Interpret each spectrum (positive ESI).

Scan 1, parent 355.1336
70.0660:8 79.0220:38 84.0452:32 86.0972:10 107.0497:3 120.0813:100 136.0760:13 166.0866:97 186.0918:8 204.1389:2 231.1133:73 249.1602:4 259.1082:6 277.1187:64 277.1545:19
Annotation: Low-mass fragments fit 136.0760 C8H10NO+, 120.0813 C8H10N+, 86.0972 C5H12N+, 84.0452 C4H6NO+. Often a marker: 120.0813 (phenylalanine immonium), 84.0452 (glutamate or glutamine fragment); isomers are possible. Candidate ion formulas, none certain: C16H23N2O5S+ (96% of fragment height). tR 281 s.

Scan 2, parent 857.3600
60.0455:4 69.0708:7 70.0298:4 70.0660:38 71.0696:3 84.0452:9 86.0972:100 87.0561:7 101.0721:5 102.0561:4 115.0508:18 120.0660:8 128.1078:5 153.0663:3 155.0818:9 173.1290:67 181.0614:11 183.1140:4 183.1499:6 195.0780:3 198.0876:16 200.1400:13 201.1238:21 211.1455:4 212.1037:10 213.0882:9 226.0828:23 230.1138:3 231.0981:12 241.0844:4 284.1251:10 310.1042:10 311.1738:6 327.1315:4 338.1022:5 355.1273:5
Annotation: Low-mass fragments fit 173.1290 C8H17N2O2+, 155.0818 C7H11N2O2+, 128.1078 C7H14NO+, 120.0660 C4H10NO3+, 115.0508 C4H7N2O2+, 87.0561 C3H7N2O+, 86.0972 C5H12N+, 84.0452 C4H6NO+. Often a marker: 86.0972 (leucine or isoleucine immonium); isomers are possible. tR 274 s.

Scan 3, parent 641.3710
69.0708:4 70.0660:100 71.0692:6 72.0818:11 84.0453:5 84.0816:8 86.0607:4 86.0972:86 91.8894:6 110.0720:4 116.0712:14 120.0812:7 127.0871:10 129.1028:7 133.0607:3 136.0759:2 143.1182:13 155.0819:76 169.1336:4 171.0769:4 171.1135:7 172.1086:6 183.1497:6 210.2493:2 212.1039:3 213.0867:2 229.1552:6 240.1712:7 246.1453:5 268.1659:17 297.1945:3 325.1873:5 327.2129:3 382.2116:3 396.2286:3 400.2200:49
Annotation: Low-mass fragments fit 172.1086 C7H14N3O2+, 171.1135 C8H15N2O2+, 155.0819 C7H11N2O2+, 143.1182 C7H15N2O+, 129.1028 C6H13N2O+, 127.0871 C6H11N2O+, 120.0812 C8H10N+, 116.0712 C5H10NO2+, 86.0972 C5H12N+, 84.0816 C5H10N+. Often a marker: 86.0972 (leucine or isoleucine immonium); isomers are possible. tR 279 s.

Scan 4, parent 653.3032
70.0660:100[C4H8N+] 72.0816:5[C4H10N+] 86.0972:5[C5H12N+] 91.0550:7[C7H7+] 98.0607:7[C5H8NO+] 116.0712:9[C5H10NO2+] 120.0813:19[C8H10N+] 130.0656:4[C9H8N+] 132.0812:9[C9H10N+] 144.0813:7[C10H10N+] 171.0809:10[C12H11O+] 182.0636:4 183.1135:5[C9H15N2O2+] 186.0918:4 198.0919:47[C13H12NO+] 199.1082:16[C9H15N2O3+] 200.1084:4[C13H14NO+] 202.1233:5[C13H16NO+] 210.0919:18[C14H12NO+] 212.0748:6 213.1238:54[C10H17N2O3+] 217.1337:5[C13H17N2O+] 227.1022:15 228.1025:31[C14H14NO2+] 229.1189:10[C10H17N2O4+] 230.1181:4 246.1128:16[C14H16NO3+] 248.0962:4 264.1236:54[C14H18NO4+] 295.1446:32[C18H19N2O2+] 307.1449:4 323.1395:4 325.1554:13[C19H21N2O3+] 343.1660:14[C19H23N2O4+] 344.1826:10[C15H26N3O6+] 569.2623:7
Annotation: Likely formula C30H44N4O12 ([M+H]+, ion C30H45N4O12+). Class: Carboxylic acids and derivatives. tR 272 s.
Chance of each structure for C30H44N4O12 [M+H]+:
- CC(C)C(NC(=O)C(CCC(=O)O)NC(=O)C1CCCN1C(=O)C(Cc1ccccc1)NCC(=O)C(O)C(O)C(O)CO)C(=O)O (in silico): 0.12
- something else: 0.88

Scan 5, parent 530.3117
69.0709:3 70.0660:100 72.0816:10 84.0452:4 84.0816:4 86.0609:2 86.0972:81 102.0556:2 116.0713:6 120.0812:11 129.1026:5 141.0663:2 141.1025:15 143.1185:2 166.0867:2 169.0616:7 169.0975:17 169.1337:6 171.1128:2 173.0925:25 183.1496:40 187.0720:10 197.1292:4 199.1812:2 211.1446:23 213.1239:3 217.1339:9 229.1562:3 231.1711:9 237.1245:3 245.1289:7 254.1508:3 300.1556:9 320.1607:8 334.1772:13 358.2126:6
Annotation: Low-mass fragments fit 173.0925 C7H13N2O3+, 169.0975 C8H13N2O2+, 169.0616 C7H9N2O3+, 141.1025 C7H13N2O+, 120.0812 C8H10N+, 116.0713 C5H10NO2+, 86.0972 C5H12N+, 72.0816 C4H10N+. Often a marker: 86.0972 (leucine or isoleucine immonium); isomers are possible. tR 281 s.

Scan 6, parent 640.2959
69.0707:3 70.0660:17[C4H8N+] 72.0816:27[C4H10N+] 84.0452:8[C4H6NO+] 84.0816:2 86.0972:100[C5H12N+] 102.0557:16[C4H8NO2+] 129.1027:3 132.1025:4[C6H14NO2+] 155.1183:7[C8H15N2O+] 173.1290:4[C8H17N2O2+] 181.0614:5[C8H9N2O3+] 183.1134:11[C9H15N2O2+] 185.1654:54[C10H21N2O+] 199.0718:6[C8H11N2O4+] 201.1239:27[C9H17N2O3+] 213.1603:24[C11H21N2O2+] 229.1189:8[C10H17N2O4+] 238.1554:4[C12H20N3O2+] 266.1505:37[C13H20N3O3+] 284.1600:3 294.1451:2 298.1400:3 312.1561:56[C14H22N3O5+] 330.1664:8[C14H24N3O6+] 342.2039:4 411.2270:3 428.1438:6[C14H27N3O10P+]
Annotation: Likely formula C25H46N5O12P ([M+H]+, ion C25H47N5O12P+). tR 274 s.

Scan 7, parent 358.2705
69.0708:4 70.0660:3 72.0816:2 86.0972:100[C5H12N+] 116.0712:3 199.1810:45[C11H23N2O+] 213.1237:3 227.1759:13[C12H23N2O2+] 245.1865:4[C12H25N2O3+]
Annotation: Likely formula C18H35N3O4 ([M+H]+, ion C18H36N3O4+). tR 270 s.
Chance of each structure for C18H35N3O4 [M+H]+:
- Leu-leu-leu, CC(C)CC(N)C(=O)NC(CC(C)C)C(=O)NC(CC(C)C)C(=O)O: 0.15
- Ile-Ile-Ile, CCC(C)C(N)C(=O)NC(C(=O)NC(C(=O)O)C(C)CC)C(C)CC: 0.04
- something else: 0.81

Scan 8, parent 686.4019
60.0566:3 70.0660:100[C4H8N+] 72.0817:8[C4H10N+] 84.0452:3 84.0816:5[C5H10N+] 86.0609:6[C4H8NO+] 86.0972:25[C5H12N+] 112.0876:11[C5H10N3+] 116.0713:13[C5H10NO2+] 120.0812:6[C8H10N+] 127.0870:8[C6H11N2O+] 129.1030:5[C6H13N2O+] 150.0918:3 154.0977:2 155.0818:13[C7H11N2O2+] 157.1090:6[C6H13N4O+] 169.1089:16[C7H13N4O+] 169.1333:12[C9H17N2O+] 171.0768:7[C7H11N2O3+] 180.1012:4 183.1497:4[C10H19N2O+] 197.1037:10[C8H13N4O2+] 197.1290:10[C10H17N2O2+] 213.0879:7[C9H13N2O4+] 215.1397:3 216.1237:5[C10H18NO4+] 217.1349:3 229.1550:14[C11H21N2O3+] 230.1147:4 243.1340:5[C11H19N2O4+] 244.1390:3 263.1756:5[C15H23N2O2+] 291.1706:5[C16H23N2O3+] 293.1865:4[C16H25N2O3+] 312.1924:5[C15H26N3O4+] 321.1808:4
Annotation: Ion formula probably C33H52N9O7+. tR 281 s.

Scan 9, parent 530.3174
69.0708:3 70.0660:67[C4H8N+] 72.0817:6[C4H10N+] 84.0452:2 84.0816:4 86.0972:100[C5H12N+] 116.0711:5[C5H10NO2+] 120.0814:7[C8H10N+] 129.1023:3 141.1026:15[C7H13N2O+] 143.1186:3 166.0867:2 169.0612:8[C7H9N2O3+] 169.0976:15[C8H13N2O2+] 169.1342:6[C9H17N2O+] 173.0927:12[C7H13N2O3+] 183.1497:19[C10H19N2O+] 187.0719:16[C7H11N2O4+] 197.1295:3 199.1813:3 211.1447:10[C11H19N2O2+] 213.1246:3 217.1344:6[C13H17N2O+] 229.1554:2 231.1709:13[C11H23N2O3+] 237.1243:3 245.1292:5[C14H17N2O2+] 254.1504:5[C12H20N3O3+] 272.1619:3 282.1464:2 300.1559:14[C13H22N3O5+] 320.1609:4 334.1772:14 358.2130:3 367.2341:2
Annotation: Likely formula C24H43N5O8 ([M+H]+, ion C24H44N5O8+). This scan alone may not settle the call. tR 280 s.

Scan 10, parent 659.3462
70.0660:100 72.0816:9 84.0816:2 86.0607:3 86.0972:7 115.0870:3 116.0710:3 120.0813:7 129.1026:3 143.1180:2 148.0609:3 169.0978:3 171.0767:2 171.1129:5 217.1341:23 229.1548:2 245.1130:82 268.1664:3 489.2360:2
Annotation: Low-mass fragments fit 120.0813 C8H10N+, 86.0972 C5H12N+, 72.0816 C4H10N+. tR 270 s.

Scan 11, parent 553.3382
70.0660:71[C4H8N+] 72.0816:5[C4H10N+] 86.0972:15[C5H12N+] 98.0607:7[C5H8NO+] 126.0554:7[C6H8NO2+] 141.1026:3 155.1182:5[C8H15N2O+] 167.1183:2 183.1133:4[C9H15N2O2+] 195.1133:5[C10H15N2O2+] 200.1398:23[C9H18N3O2+] 213.0875:2 228.1349:6[C10H18N3O3+] 229.1552:80[C11H21N2O3+] 230.1141:16[C9H16N3O4+] 325.1877:3 326.2082:100[C16H28N3O4+]
Annotation: Tentatively CCC(C)C(NC(=O)C(N)CC(N)=O)C(=O)N1CCCC1C(=O)N1CCCC1C(=O)NC(CC(C)C)C(=O)O or a related isomer (C26H44N6O7, [M+H]+). This scan alone may not settle the call. tR 277 s.
Chance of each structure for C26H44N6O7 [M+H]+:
- CCC(C)C(NC(=O)C(N)CC(N)=O)C(=O)N1CCCC1C(=O)N1CCCC1C(=O)NC(CC(C)C)C(=O)O: 0.25
- CCC(C)C(NC(=O)C1CCCN1C(=O)C1CCCN1C(=O)C(NC(=O)C(N)CC(N)=O)C(C)CC)C(=O)O (in silico): 0.07
- something else: 0.68

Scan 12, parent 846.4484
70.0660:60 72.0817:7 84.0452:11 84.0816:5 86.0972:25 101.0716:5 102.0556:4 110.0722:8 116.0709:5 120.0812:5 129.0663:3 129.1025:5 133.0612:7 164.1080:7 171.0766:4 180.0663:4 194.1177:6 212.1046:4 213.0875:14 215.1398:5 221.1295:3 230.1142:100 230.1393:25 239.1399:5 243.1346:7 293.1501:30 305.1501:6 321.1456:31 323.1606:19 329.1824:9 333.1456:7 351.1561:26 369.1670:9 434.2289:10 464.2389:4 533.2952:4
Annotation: Low-mass fragments fit 164.1080 C10H14NO+, 116.0709 C5H10NO2+, 86.0972 C5H12N+, 84.0452 C4H6NO+. Often a marker: 86.0972 (leucine or isoleucine immonium); isomers are possible. tR 275 s.

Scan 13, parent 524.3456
70.0659:76[C4H8N+] 72.0816:16[C4H10N+] 86.0972:13[C5H12N+] 116.0711:32[C5H10NO2+] 169.1339:100[C9H17N2O+] 185.1653:21[C10H21N2O+] 197.1289:78[C10H17N2O2+] 211.1444:2 213.1601:19[C11H21N2O2+] 215.1397:3 310.2130:13[C16H28N3O3+] 312.1923:23[C15H26N3O4+] 381.2865:3 409.2820:4
Annotation: Tentatively CC(C)CC(NC(=O)C(N)C(C)C)C(=O)N1CCCC1C(=O)NC(C(=O)N1CCCC1C(=O)O)C(C)C or a related isomer (C26H45N5O6, [M+H]+). Class: Polypeptides. tR 281 s.
Chance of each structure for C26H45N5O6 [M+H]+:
- CC(C)CC(NC(=O)C(N)C(C)C)C(=O)N1CCCC1C(=O)NC(C(=O)N1CCCC1C(=O)O)C(C)C: 0.61
- CCC(C)C(NC(=O)C(N)C(C)C)C(=O)N1CCCC1C(=O)NC(C(=O)N1CCCC1C(=O)O)C(C)C (in silico): 0.03
- something else: 0.36

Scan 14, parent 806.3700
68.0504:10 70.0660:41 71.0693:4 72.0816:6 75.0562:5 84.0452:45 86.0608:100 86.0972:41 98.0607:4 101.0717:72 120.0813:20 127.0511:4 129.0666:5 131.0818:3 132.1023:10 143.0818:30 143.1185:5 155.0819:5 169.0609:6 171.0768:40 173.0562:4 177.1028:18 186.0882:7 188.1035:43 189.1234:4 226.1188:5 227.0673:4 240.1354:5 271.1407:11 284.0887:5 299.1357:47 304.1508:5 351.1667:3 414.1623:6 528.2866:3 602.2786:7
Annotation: Low-mass fragments fit 171.0768 C7H11N2O3+, 169.0609 C7H9N2O3+, 143.1185 C7H15N2O+, 143.0818 C6H11N2O2+, 132.1023 C6H14NO2+, 120.0813 C8H10N+, 101.0717 C4H9N2O+, 86.0972 C5H12N+, 86.0608 C4H8NO+, 84.0452 C4H6NO+. Often a marker: 120.0813 (phenylalanine immonium), 86.0972 (leucine or isoleucine immonium), 84.0452 (glutamate or glutamine fragment); isomers are possible. tR 276 s.

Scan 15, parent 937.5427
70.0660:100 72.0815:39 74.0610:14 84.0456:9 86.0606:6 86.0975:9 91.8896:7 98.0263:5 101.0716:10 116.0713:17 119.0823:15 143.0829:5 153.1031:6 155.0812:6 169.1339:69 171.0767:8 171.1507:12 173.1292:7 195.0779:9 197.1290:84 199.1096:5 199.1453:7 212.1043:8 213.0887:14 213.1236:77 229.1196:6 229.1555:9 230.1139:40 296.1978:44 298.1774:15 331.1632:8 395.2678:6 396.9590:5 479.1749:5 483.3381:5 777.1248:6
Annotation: Low-mass fragments fit 173.1292 C8H17N2O2+, 171.0767 C7H11N2O3+, 169.1339 C9H17N2O+, 153.1031 C8H13N2O+, 119.0823 C4H11N2O2+, 116.0713 C5H10NO2+, 101.0716 C4H9N2O+, 86.0606 C4H8NO+, 72.0815 C4H10N+. tR 273 s.

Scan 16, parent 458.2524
60.0566:7 70.0660:100[C4H8N+] 71.0693:4 72.0817:21[C4H10N+] 84.0453:3 84.0814:6[C5H10N+] 86.0972:45[C5H12N+] 98.0606:3 110.0717:4[C5H8N3+] 112.0876:26[C5H10N3+] 115.0874:8[C5H11N2O+] 116.0712:8[C5H10NO2+] 120.0814:9[C8H10N+] 127.0872:11[C6H11N2O+] 129.1029:9[C6H13N2O+] 132.1024:3 136.0757:4 140.0825:7[C6H10N3O+] 143.1183:7[C7H15N2O+] 152.0825:5[C7H10N3O+] 154.0975:6[C7H12N3O+] 155.0820:18[C7H11N2O2+] 157.1088:17[C6H13N4O+] 169.1089:43[C7H13N4O+] 171.0764:3 171.1132:3 197.1040:25[C8H13N4O2+] 214.1305:5[C8H16N5O2+] 217.1336:8[C13H17N2O+] 228.1348:3 229.1554:7[C11H21N2O3+] 230.1581:5 311.1840:7[C13H23N6O3+] 413.2301:9[C21H29N6O3+] 430.2571:57[C21H32N7O3+] 458.2516:40[C22H32N7O4+ precursor]
Annotation: Ion formula probably C22H32N7O4+. tR 278 s.
Chance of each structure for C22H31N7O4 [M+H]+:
- N=C(N)NCCCC1NC(=O)CNC(=O)C2CCCN2C(=O)C(Cc2ccccc2)NC1=O (in silico): 0.08
- N=C(N)NCCCC1NC(=O)C(Cc2ccccc2)NC(=O)C2CCCN2C(=O)CNC1=O (in silico): 0.04
- something else: 0.88

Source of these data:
Organism: Bacteroides vulgatus
Acquired on: Q Exactive
Preparation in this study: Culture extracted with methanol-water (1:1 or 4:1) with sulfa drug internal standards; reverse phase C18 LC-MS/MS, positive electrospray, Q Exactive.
This injection: method: C18 reverse phase, positive ESI, Q Exactive; strain: ATCC 8482; treatment: chemical mixture added; extract: methanol-water 1:1; time: 18 h
Study: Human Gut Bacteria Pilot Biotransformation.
Tags: biotransformation, hamburger
